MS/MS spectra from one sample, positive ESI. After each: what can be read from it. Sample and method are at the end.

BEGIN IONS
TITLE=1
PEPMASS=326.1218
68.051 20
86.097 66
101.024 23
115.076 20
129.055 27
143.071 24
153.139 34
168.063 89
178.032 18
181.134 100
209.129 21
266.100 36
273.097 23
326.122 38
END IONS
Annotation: By mass alone: 101.024 C4H5O3+, 86.097 C5H12N+, 68.051 C4H6N+. Often a marker: 86.097 (leucine or isoleucine immonium); isomers are possible. RT 4.0 min.

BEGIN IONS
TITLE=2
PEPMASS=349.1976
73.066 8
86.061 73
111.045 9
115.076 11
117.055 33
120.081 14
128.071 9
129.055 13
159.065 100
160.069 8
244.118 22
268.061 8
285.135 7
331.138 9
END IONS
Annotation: By mass alone: 128.071 C6H10NO2+, 120.081 C8H10N+, 117.055 C5H9O3+, 111.045 C6H7O2+, 86.061 C4H8NO+, 73.066 C4H9O+. Formula candidates: C15H29N2O7+ (score 0.14, explains 88%). RT 4.0 min.

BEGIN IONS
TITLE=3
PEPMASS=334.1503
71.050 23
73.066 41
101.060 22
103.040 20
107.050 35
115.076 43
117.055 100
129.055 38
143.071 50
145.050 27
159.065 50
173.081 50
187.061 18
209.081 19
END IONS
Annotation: Best ion formula, uncertain: C14H24NO8+. RT 4.1 min.

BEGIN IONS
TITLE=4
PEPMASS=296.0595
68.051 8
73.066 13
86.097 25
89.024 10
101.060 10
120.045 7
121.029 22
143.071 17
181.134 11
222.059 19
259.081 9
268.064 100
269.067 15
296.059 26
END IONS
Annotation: By mass alone: 101.060 C5H9O2+, 89.024 C3H5O3+, 86.097 C5H12N+, 73.066 C4H9O+, 68.051 C4H6N+. Often a marker: 86.097 (leucine or isoleucine immonium); isomers are possible. Formula candidates: C13H14NO5S+ (score 0.58, explains 82%). The first would be C13H13NO5S as [M+H]+. RT 4.1 min.

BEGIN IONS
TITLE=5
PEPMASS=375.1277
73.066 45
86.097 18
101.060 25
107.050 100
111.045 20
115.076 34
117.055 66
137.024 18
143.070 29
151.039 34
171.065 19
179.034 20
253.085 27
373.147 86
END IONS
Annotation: By mass alone: 117.055 C5H9O3+, 115.076 C6H11O2+, 111.045 C6H7O2+, 107.050 C7H7O+, 101.060 C5H9O2+, 86.097 C5H12N+, 73.066 C4H9O+. Often a marker: 86.097 (leucine or isoleucine immonium); isomers are possible. RT 4.2 min.

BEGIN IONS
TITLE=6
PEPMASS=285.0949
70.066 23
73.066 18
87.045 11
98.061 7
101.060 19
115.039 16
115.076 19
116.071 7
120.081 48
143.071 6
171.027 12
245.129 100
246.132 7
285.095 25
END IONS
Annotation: By mass alone: 120.081 C8H10N+, 116.071 C5H10NO2+, 115.039 C5H7O3+, 101.060 C5H9O2+, 98.061 C5H8NO+, 87.045 C4H7O2+, 73.066 C4H9O+, 70.066 C4H8N+. Often a marker: 120.081 (phenylalanine immonium), 70.066 (proline immonium); isomers are possible. RT 4.2 min.

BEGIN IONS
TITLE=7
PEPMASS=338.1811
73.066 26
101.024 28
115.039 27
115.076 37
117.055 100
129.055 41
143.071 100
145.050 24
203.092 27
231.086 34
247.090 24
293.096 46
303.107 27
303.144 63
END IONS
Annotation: By mass alone: 117.055 C5H9O3+, 115.039 C5H7O3+, 101.024 C4H5O3+, 73.066 C4H9O+. Formula candidates: C14H28NO8+ (score 0.54, explains 74%). RT 4.2 min.

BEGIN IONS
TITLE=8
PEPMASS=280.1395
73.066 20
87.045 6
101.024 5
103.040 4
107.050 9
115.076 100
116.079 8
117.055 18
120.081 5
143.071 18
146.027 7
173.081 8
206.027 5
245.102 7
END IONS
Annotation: By mass alone: 117.055 C5H9O3+, 87.045 C4H7O2+, 73.066 C4H9O+. Formula candidates: C11H22NO7+ (score 0.65, explains 81%); C12H26NO2S2+ (score 0.13, explains 48%). RT 4.3 min.

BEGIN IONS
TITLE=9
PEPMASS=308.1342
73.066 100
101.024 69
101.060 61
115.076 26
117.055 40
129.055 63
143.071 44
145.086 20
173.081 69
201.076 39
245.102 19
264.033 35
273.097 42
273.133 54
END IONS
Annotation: Precursor loses H2O + NH3 to 273.097. Best ion formula, uncertain: C12H22NO8+. This scan alone may not settle the call. RT 4.3 min.

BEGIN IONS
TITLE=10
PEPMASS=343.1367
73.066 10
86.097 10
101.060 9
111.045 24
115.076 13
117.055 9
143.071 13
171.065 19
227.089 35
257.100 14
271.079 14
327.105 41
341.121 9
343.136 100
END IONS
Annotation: By mass alone: 117.055 C5H9O3+, 111.045 C6H7O2+, 101.060 C5H9O2+, 86.097 C5H12N+, 73.066 C4H9O+. Often a marker: 86.097 (leucine or isoleucine immonium); isomers are possible. RT 4.3 min.

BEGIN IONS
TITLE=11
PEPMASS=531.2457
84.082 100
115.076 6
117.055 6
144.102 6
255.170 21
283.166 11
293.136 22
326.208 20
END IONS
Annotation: By mass alone: 117.055 C5H9O3+, 115.076 C6H11O2+, 84.082 C5H10N+. Often a marker: 84.082 (lysine or pipecolate immonium); isomers are possible. RT 4.3 min.

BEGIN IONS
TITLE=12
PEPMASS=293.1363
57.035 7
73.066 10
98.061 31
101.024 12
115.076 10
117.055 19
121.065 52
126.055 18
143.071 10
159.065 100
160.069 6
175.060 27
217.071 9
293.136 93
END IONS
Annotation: By mass alone: 117.055 C5H9O3+, 101.024 C4H5O3+, 98.061 C5H8NO+, 73.066 C4H9O+. RT 4.3 min.

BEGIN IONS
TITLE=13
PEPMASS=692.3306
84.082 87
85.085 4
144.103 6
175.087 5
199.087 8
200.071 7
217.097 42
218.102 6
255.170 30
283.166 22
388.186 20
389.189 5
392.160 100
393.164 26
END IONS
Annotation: By mass alone: 144.103 C7H14NO2+, 84.082 C5H10N+. Often a marker: 84.082 (lysine or pipecolate immonium); isomers are possible. RT 4.4 min.

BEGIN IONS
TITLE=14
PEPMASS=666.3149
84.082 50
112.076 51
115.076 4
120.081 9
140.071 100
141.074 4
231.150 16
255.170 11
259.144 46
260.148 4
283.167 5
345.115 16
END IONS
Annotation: By mass alone: 120.081 C8H10N+, 84.082 C5H10N+. Often a marker: 84.082 (lysine or pipecolate immonium); isomers are possible. RT 4.4 min.

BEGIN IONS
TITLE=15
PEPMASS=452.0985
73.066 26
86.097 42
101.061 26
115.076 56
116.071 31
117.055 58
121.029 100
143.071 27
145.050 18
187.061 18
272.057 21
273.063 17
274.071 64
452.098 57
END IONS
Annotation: By mass alone: 117.055 C5H9O3+, 116.071 C5H10NO2+, 115.076 C6H11O2+, 101.061 C5H9O2+, 86.097 C5H12N+, 73.066 C4H9O+. Often a marker: 86.097 (leucine or isoleucine immonium); isomers are possible. Formula candidates: C23H18NO9+ (score 0.42, explains 100%). RT 4.5 min.

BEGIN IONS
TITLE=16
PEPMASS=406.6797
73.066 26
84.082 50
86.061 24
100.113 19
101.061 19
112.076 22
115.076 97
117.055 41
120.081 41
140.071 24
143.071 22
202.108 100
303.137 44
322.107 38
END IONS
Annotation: By mass alone: 120.081 C8H10N+, 117.055 C5H9O3+, 112.076 C6H10NO+, 101.061 C5H9O2+, 100.113 C6H14N+, 86.061 C4H8NO+, 84.082 C5H10N+, 73.066 C4H9O+. Often a marker: 120.081 (phenylalanine immonium), 84.082 (lysine or pipecolate immonium); isomers are possible. RT 4.5 min.

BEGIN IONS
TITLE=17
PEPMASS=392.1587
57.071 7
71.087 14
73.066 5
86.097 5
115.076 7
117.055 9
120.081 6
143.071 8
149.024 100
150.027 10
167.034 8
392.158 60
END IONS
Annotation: By mass alone: 120.081 C8H10N+, 117.055 C5H9O3+, 71.087 C5H11+. RT 4.5 min.

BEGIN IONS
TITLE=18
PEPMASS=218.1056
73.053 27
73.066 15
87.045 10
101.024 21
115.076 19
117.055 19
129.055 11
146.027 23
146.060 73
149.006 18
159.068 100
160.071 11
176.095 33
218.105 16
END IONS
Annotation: Precursor loses C2H2O to 176.095. By mass alone: 73.066 C4H9O+. RT 4.5 min.

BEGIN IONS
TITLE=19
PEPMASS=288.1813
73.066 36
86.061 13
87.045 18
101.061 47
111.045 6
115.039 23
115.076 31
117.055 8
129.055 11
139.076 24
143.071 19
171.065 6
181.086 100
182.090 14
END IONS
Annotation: By mass alone: 129.055 C6H9O3+, 117.055 C5H9O3+, 115.076 C6H11O2+, 115.039 C5H7O3+, 101.061 C5H9O2+, 87.045 C4H7O2+, 86.061 C4H8NO+, 73.066 C4H9O+. Formula candidates: C14H26NO5+ (score 0.34, explains 80%). RT 4.5 min.

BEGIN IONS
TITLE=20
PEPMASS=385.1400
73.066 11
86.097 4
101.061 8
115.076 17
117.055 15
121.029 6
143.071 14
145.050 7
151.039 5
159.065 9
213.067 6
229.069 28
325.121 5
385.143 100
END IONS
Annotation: Precursor loses C2H4O2 to 325.121. By mass alone: 117.055 C5H9O3+, 115.076 C6H11O2+, 101.061 C5H9O2+, 86.097 C5H12N+, 73.066 C4H9O+. Often a marker: 86.097 (leucine or isoleucine immonium); isomers are possible. RT 4.5 min.

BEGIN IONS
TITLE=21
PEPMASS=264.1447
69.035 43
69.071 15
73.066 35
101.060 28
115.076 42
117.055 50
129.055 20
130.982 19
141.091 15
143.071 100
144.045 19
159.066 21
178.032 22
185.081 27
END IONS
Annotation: By mass alone: 129.055 C6H9O3+, 117.055 C5H9O3+, 101.060 C5H9O2+, 73.066 C4H9O+, 69.071 C5H9+, 69.035 C4H5O+. Formula candidates: C11H22NO6+ (score 0.50, explains 84%). RT 4.5 min.

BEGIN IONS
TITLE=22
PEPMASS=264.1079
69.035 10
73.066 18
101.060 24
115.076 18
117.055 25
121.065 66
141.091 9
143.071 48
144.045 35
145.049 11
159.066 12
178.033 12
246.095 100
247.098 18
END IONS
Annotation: By mass alone: 117.055 C5H9O3+, 101.060 C5H9O2+, 73.066 C4H9O+, 69.035 C4H5O+. RT 4.6 min.

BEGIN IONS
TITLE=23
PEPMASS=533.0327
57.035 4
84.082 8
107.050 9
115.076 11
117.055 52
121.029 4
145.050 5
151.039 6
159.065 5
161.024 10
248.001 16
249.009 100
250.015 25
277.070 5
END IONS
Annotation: By mass alone: 117.055 C5H9O3+, 107.050 C7H7O+, 84.082 C5H10N+. RT 4.6 min.

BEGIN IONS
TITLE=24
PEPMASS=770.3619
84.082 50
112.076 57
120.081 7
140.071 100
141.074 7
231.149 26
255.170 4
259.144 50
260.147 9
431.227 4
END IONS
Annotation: By mass alone: 120.081 C8H10N+, 112.076 C6H10NO+, 84.082 C5H10N+. Often a marker: 84.082 (lysine or pipecolate immonium); isomers are possible. RT 4.6 min.

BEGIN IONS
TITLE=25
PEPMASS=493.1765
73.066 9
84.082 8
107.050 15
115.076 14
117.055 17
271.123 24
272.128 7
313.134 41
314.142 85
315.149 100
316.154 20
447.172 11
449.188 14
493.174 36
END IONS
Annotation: Precursor loses CO2 to 449.188, CH2O2 to 447.172. By mass alone: 117.055 C5H9O3+, 107.050 C7H7O+, 84.082 C5H10N+, 73.066 C4H9O+. RT 4.6 min.

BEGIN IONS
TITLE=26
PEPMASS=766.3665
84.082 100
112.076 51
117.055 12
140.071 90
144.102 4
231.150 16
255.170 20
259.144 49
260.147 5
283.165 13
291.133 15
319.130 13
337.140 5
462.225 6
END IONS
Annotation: By mass alone: 117.055 C5H9O3+, 112.076 C6H10NO+, 84.082 C5H10N+. Often a marker: 84.082 (lysine or pipecolate immonium); isomers are possible. RT 4.6 min.

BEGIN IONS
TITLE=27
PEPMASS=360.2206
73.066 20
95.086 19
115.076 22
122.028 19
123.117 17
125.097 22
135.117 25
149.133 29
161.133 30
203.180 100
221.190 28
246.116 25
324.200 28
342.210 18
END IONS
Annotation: Precursor loses 2 H2O to 324.200. C18H34NO4S+; most likely C18H33NO4S as [M+H]+. No structure assigned. RT 4.6 min.

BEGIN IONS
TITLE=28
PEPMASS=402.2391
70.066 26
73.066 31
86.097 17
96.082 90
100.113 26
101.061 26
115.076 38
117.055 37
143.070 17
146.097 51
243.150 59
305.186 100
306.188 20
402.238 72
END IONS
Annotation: By mass alone: 146.097 C10H12N+, 117.055 C5H9O3+, 115.076 C6H11O2+, 101.061 C5H9O2+, 100.113 C6H14N+, 96.082 C6H10N+, 73.066 C4H9O+, 70.066 C4H8N+. Often a marker: 70.066 (proline immonium); isomers are possible. Formula candidates: C22H32N3O4+ (score 0.28, explains 97%). RT 4.7 min.

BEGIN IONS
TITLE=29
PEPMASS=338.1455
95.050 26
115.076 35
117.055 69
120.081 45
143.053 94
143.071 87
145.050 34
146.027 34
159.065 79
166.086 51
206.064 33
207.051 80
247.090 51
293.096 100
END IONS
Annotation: By mass alone: 120.081 C8H10N+, 117.055 C5H9O3+, 95.050 C6H7O+. Often a marker: 120.081 (phenylalanine immonium); isomers are possible. RT 4.7 min.

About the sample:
Source: Fusarium fujikuroi
Acquired on: Q Exactive
Run details: medium: high-nitrogen ICI medium (60 mM NH4NO3); material: culture extract; treatment: unconditioned medium control
Study: Fusarium
